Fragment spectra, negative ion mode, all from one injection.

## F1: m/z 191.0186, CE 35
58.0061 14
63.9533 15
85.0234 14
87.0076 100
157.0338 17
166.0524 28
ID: Composition C6H7O7-; not identified further. This scan alone may not settle the call. Retention 24.4 min.

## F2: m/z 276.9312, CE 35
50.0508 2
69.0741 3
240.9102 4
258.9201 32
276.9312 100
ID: Reads as inorganic or metal-containing ion. Retention 24.2 min.

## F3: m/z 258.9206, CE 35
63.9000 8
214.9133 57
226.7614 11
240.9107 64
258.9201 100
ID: Reads as inorganic or metal-containing ion. Retention 24.4 min.

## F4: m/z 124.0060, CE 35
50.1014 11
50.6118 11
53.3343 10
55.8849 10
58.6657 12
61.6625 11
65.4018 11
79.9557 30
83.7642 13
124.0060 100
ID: Reads as inorganic or metal-containing ion. This scan alone may not settle the call. Retention 24.2 min.

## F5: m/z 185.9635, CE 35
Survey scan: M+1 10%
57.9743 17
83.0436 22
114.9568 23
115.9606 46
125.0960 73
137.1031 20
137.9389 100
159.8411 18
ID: Reads as inorganic or metal-containing ion. Retention 24.4 min.

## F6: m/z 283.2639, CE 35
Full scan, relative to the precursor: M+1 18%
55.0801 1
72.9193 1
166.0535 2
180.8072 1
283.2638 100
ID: Composition C18H35O2-; not identified further. Retention 24.3 min.

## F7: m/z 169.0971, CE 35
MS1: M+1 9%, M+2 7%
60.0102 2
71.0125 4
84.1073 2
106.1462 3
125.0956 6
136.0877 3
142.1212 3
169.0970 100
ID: Composition C8H13N2O2-; not identified further. This scan alone may not settle the call. Retention 24.4 min.

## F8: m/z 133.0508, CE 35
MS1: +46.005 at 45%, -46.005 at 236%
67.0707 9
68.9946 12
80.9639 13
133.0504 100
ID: Tentative composition C5H9O4-. Retention 24.3 min.

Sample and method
Species: Mus musculus
Acquired on: Thermo Q Exactive Orbitrap
Material: fetal brain
Time: embryonic day 18
Health: diabetic pregnancy (hyperglycemic)
Genotype: Akita diabetic dam
Treatment: 13C-glucose infusion of dam for 3 hours
Study: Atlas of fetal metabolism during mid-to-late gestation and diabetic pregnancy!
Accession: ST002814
